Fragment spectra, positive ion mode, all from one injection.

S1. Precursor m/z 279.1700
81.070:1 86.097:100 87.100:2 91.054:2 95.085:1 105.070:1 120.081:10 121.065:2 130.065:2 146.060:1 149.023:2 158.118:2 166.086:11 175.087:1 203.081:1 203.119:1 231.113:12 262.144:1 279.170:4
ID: Tentatively H-Leu-Phe-OH, CC(C)CC(N)C(=O)NC(Cc1ccccc1)C(=O)O or a related isomer (C15H22N2O3, [M+H]+). Confidence 0.51. tR 2.3 min.
Annotated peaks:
  m/z 279.170 precursor
  m/z 231.113 C13H15N2O2+ (loss of C2H8O)
  m/z 166.086 C9H12NO2+ (loss of C6H11NO)
  m/z 120.081 C8H10N+ (loss of C7H13NO3)
  m/z 86.097 C5H12N+ (loss of C10H11NO3)
Ranked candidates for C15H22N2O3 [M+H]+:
  H-Leu-Phe-OH, CC(C)CC(N)C(=O)NC(Cc1ccccc1)C(=O)O: 51%
  H-Ile-Phe, CCC(C)C(N)C(=O)NC(Cc1ccccc1)C(=O)O: 6%
  none of these: 43%

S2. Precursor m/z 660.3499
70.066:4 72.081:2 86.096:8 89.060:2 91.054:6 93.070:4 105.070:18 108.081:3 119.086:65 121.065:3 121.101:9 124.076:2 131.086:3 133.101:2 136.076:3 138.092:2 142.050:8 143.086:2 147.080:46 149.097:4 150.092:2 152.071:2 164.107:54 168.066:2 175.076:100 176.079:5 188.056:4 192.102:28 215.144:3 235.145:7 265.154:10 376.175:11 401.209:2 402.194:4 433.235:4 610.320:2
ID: Low-mass fragments fit 142.050 C6H8NO3+, 121.101 C9H13+, 119.086 C9H11+, 105.070 C8H9+, 91.054 C7H7+, 86.096 C5H12N+. No formula scored well. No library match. tR 2.6 min.

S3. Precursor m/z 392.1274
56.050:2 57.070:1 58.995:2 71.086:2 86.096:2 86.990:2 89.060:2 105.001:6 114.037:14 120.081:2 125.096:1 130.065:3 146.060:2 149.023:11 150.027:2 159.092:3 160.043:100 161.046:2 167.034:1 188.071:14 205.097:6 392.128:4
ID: Tentative formulas, best first: C18H22N3O5S+, score 0.80. If right, neutral C18H21N3O5S, [M+H]+. If C18H22N3O5S+: main product ions: 205.097 C11H13N2O2+, 188.071 C11H10NO2+, 160.043 C6H10NO2S+, 149.023 C8H5O3+, 114.037 C5H8NS+, 105.001 C3H5O2S+. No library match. tR 2.5 min.

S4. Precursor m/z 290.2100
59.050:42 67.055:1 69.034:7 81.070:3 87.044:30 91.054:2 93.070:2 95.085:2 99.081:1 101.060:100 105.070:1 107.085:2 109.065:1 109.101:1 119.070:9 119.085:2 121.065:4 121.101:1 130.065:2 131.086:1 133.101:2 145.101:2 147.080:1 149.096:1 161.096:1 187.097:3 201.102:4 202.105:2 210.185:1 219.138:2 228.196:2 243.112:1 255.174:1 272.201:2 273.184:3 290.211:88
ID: Best ion formula, uncertain: C18H28NO2+. Confidence 0.70. tR 2.6 min.
Annotated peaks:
  m/z 290.211 precursor
  m/z 101.060 C5H9O2+ (loss of C13H19N)
  m/z 87.044 C4H7O2+
  m/z 69.034 C4H5O+
  m/z 59.050 C3H7O+

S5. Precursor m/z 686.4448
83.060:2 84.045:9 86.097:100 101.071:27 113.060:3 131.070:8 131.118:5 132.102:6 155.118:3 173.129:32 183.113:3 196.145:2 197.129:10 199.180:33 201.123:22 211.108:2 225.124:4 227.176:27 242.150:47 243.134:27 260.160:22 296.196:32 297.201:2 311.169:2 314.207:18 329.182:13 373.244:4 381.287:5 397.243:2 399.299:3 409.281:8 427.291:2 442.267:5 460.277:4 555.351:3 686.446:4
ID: Best ion formula, uncertain: C32H60N7O9+. Confidence 0.72. tR 2.5 min.
Annotated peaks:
  m/z 686.446 precursor
  m/z 460.277 C20H38N5O7+
  m/z 442.267 C20H36N5O6+
  m/z 373.244 C17H33N4O5+
  m/z 314.207 C15H28N3O4+
  m/z 296.196 C15H26N3O3+
  m/z 260.160 C11H22N3O4+
  m/z 243.134 C11H19N2O4+
  m/z 242.150 C11H20N3O3+
  m/z 227.176 C12H23N2O2+
  m/z 201.123 C9H17N2O3+
  m/z 199.180 C11H23N2O+
  m/z 197.129 C10H17N2O2+
  m/z 173.129 C8H17N2O2+
  m/z 132.102 C6H14NO2+
  m/z 131.118 C6H15N2O+
  m/z 131.070 C6H11O3+
  m/z 101.071 C4H9N2O+
  m/z 86.097 C5H12N+
  m/z 84.045 C4H6NO+
Ranked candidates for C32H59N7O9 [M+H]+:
  CCC(C)C(NC(=O)C(CC(C)C)NC(=O)C(CC(C)C)NC(=O)C(CC(C)C)NC(=O)C(N)CO)C(=O)NC(CCC(N)=O)C(=O)O: 14%
  CCC(C)C(N)C(=O)NC(C(=O)NC(CCC(N)=O)C(=O)NC(CC(C)C)C(=O)NC(CO)C(=O)NC(CC(C)C)C(=O)O)C(C)CC (in silico): 3%
  none of these: 83%

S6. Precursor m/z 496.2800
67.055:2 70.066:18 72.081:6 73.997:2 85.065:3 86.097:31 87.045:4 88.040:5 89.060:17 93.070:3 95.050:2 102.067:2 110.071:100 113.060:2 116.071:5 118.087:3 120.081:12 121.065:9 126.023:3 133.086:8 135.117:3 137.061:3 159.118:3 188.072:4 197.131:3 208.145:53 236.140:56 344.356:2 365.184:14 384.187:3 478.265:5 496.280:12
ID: Low-mass fragments fit 121.065 C8H9O+, 120.081 C8H10N+, 116.071 C5H10NO2+, 89.060 C4H9O2+, 86.097 C5H12N+, 72.081 C4H10N+, 70.066 C4H8N+. No formula scored well. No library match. tR 2.4 min.

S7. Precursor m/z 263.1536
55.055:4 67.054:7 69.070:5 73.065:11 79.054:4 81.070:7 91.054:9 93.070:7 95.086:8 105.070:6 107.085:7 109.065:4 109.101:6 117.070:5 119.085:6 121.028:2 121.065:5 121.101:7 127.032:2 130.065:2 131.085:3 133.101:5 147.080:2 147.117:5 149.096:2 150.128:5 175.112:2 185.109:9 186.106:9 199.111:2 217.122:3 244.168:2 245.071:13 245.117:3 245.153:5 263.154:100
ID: Low-mass fragments fit 147.117 C11H15+, 133.101 C10H13+, 131.085 C10H11+, 130.065 C9H8N+, 119.085 C9H11+, 117.070 C9H9+, 109.101 C8H13+, 105.070 C8H9+, 95.086 C7H11+, 93.070 C7H9+, 91.054 C7H7+, 81.070 C6H9+, 79.054 C6H7+, 73.065 C4H9O+, 69.070 C5H9+, 67.054 C5H7+, 55.055 C4H7+. No formula scored well. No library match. tR 2.8 min.

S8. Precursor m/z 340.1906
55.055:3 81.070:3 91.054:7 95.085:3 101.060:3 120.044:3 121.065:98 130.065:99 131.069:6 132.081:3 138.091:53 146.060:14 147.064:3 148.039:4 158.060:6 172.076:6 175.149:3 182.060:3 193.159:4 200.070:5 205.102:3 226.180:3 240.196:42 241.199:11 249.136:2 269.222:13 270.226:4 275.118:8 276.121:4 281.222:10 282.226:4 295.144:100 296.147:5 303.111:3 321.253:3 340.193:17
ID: Best ion formula, uncertain: C21H26NO3+. Confidence 0.53. tR 2.7 min.
Annotated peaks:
  m/z 340.193 precursor
  m/z 200.070 C12H10NO2+ (loss of C9H16O)
  m/z 172.076 C11H10NO+ (loss of C10H16O2)
  m/z 158.060 C10H8NO+ (loss of C11H18O2)
  m/z 148.039 C8H6NO2+ (loss of C13H20O)
  m/z 146.060 C9H8NO+ (loss of C12H18O2)
  m/z 138.091 C8H12NO+
  m/z 130.065 C9H8N+
  m/z 121.065 C8H9O+
  m/z 91.054 C7H7+

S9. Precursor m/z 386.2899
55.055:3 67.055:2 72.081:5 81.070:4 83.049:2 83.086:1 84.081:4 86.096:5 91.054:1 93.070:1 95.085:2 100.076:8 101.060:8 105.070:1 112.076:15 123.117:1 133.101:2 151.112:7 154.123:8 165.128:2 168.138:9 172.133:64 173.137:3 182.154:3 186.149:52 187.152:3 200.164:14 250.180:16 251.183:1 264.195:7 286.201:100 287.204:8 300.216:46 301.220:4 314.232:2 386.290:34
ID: Best ion formula, uncertain: C21H40NO5+. Confidence 0.79. tR 2.9 min.
Annotated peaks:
  m/z 386.290 precursor
  m/z 300.216 C16H30NO4+ (loss of C5H10O)
  m/z 286.201 C15H28NO4+ (loss of C6H12O)
  m/z 200.164 C11H22NO2+ (loss of C10H18O3)
  m/z 186.149 C10H20NO2+
  m/z 172.133 C9H18NO2+
  m/z 168.138 C10H18NO+
  m/z 154.123 C9H16NO+
  m/z 151.112 C10H15O+
  m/z 112.076 C6H10NO+
  m/z 101.060 C5H9O2+
  m/z 100.076 C5H10NO+
  m/z 86.096 C5H12N+
  m/z 84.081 C5H10N+
  m/z 72.081 C4H10N+

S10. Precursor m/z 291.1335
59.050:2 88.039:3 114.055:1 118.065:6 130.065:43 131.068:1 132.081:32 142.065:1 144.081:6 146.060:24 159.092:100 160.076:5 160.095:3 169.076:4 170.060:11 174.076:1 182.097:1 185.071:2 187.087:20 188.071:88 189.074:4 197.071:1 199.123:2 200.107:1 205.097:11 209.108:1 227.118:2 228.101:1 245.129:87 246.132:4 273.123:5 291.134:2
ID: Likely formula C15H18N2O4 ([M+H]+, ion C15H19N2O4+). Class: Carboxylic acids and derivatives. Confidence 0.99. tR 2.3 min.
Annotated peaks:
  m/z 291.134 precursor
  m/z 273.123 C15H17N2O3+ (loss of H2O)
  m/z 245.129 C14H17N2O2+ (loss of CH2O2)
  m/z 205.097 C11H13N2O2+ (loss of C4H6O2)
  m/z 188.071 C11H10NO2+ (loss of C4H9NO2)
  m/z 187.087 C11H11N2O+ (loss of C4H8O3)
  m/z 170.060 C11H8NO+ (loss of C4H11NO3)
  m/z 160.076 C10H10NO+ (loss of C5H9NO3)
  m/z 159.092 C10H11N2+ (loss of C5H8O4)
  m/z 146.060 C9H8NO+ (loss of C6H11NO3)
  m/z 144.081 C10H10N+ (loss of C5H9NO4)
  m/z 132.081 C9H10N+ (loss of C6H9NO4)
  m/z 130.065 C9H8N+ (loss of C6H11NO4)
  m/z 118.065 C8H8N+ (loss of C7H11NO4)
Ranked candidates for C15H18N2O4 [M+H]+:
  3-hydroxybutyroyl tryptophan, CC(O)CC(=O)NC(Cc1c[nH]c2ccccc12)C(=O)O (in silico): 8%
  2-(2-hydroxybutanoylamino)-3-(1H-indol-3-yl)propanoic acid, CCC(O)C(=O)NC(Cc1c[nH]c2ccccc12)C(=O)O (in silico): 5%
  CCC(O)CC(=O)NC(Cc1c[nH]c2c1=CC=C=2)C(=O)O (in silico): 3%
  none of these: 84%

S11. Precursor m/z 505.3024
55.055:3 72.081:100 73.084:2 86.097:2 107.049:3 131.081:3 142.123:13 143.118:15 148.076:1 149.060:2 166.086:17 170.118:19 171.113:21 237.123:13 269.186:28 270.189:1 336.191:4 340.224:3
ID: Low-mass fragments fit 72.081 C4H10N+. Tentative formulas, best first: C26H41N4O6+, score 0.14. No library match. tR 2.6 min.

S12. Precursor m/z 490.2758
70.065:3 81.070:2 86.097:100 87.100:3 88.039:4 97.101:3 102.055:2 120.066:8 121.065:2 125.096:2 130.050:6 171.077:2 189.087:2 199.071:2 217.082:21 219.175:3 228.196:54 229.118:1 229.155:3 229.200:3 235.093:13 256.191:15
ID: Low-mass fragments fit 130.050 C5H8NO3+, 120.066 C4H10NO3+, 86.097 C5H12N+. Tentative formulas, best first: C22H40N3O9+, score 0.15. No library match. tR 2.9 min.

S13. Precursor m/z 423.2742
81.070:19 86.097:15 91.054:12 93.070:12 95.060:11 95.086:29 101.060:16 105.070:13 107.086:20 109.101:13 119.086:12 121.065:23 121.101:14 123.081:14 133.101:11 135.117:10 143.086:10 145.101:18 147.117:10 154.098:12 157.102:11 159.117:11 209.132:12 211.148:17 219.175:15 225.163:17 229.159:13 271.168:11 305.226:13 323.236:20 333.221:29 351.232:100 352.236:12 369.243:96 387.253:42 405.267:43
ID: Losses from the precursor: 2 H2O to 387.253, 3 H2O to 369.243. Low-mass fragments fit 159.117 C12H15+, 157.102 C12H13+, 147.117 C11H15+, 145.101 C11H13+, 143.086 C11H11+, 135.117 C10H15+, 133.101 C10H13+, 121.101 C9H13+, 119.086 C9H11+, 109.101 C8H13+, 107.086 C8H11+, 105.070 C8H9+, 95.086 C7H11+, 95.060 C5H7N2+, 93.070 C7H9+, 91.054 C7H7+, 86.097 C5H12N+, 81.070 C6H9+. Tentative formulas, best first: C25H35N4O2+, score 0.24. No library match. tR 2.8 min.

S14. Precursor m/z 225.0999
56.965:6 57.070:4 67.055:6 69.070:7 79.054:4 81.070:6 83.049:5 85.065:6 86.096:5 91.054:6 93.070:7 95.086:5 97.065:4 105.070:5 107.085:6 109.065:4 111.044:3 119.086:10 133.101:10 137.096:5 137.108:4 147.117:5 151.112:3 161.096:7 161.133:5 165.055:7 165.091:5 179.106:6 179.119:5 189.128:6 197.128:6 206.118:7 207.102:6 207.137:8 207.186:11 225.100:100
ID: Low-mass fragments fit 151.112 C10H15O+, 137.108 C8H13N2+, 133.101 C10H13+, 119.086 C9H11+, 107.085 C8H11+, 105.070 C8H9+, 95.086 C7H11+, 93.070 C7H9+, 91.054 C7H7+, 86.096 C5H12N+, 83.049 C5H7O+, 81.070 C6H9+, 79.054 C6H7+, 69.070 C5H9+, 67.055 C5H7+, 57.070 C4H9+. No formula scored well. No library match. tR 2.4 min.

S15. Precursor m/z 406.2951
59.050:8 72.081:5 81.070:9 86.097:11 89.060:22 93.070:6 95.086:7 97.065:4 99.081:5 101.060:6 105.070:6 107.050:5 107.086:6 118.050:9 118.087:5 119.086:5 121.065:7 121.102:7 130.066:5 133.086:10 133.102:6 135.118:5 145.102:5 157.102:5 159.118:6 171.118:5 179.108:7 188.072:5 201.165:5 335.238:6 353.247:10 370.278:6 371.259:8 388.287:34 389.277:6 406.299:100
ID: Losses from the precursor: H2O to 388.287, H2O + NH3 to 371.259. Low-mass fragments fit 159.118 C12H15+, 157.102 C12H13+, 145.102 C11H13+, 135.118 C10H15+, 133.102 C10H13+, 130.066 C9H8N+, 121.102 C9H13+, 121.065 C8H9O+, 119.086 C9H11+, 118.087 C5H12NO2+, 118.050 C4H8NO3+, 107.086 C8H11+, 107.050 C7H7O+, 105.070 C8H9+, 101.060 C5H9O2+, 99.081 C6H11O+, 97.065 C6H9O+, 95.086 C7H11+, 93.070 C7H9+, 89.060 C4H9O2+, 86.097 C5H12N+, 81.070 C6H9+, 72.081 C4H10N+, 59.050 C3H7O+. No formula scored well. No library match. tR 2.7 min.

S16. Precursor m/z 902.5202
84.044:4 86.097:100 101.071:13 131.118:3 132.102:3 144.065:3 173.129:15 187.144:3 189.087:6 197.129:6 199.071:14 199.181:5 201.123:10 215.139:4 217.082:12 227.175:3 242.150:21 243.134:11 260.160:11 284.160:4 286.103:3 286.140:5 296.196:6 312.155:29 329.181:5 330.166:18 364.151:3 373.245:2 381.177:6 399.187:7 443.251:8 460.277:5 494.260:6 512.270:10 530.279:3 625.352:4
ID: Best ion formula, uncertain: C38H80NO22+. This ion alone may not settle the call. Confidence 0.65. tR 2.7 min.
Annotated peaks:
  m/z 494.260 C22H40NO11+
  m/z 460.277 C19H42NO11+
  m/z 443.251 C19H39O11+
  m/z 399.187 C16H31O11+
  m/z 381.177 C16H29O10+
  m/z 330.166 C16H26O7+•
  m/z 329.181 C13H29O9+
  m/z 86.097 C5H12N+

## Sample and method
Source given for the study: environmental samples
Instrument: Q Exactive
Preparation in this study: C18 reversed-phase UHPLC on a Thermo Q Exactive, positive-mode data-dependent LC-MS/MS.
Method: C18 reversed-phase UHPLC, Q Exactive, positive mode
Project: EMP 500 Metabolomics
Keywords: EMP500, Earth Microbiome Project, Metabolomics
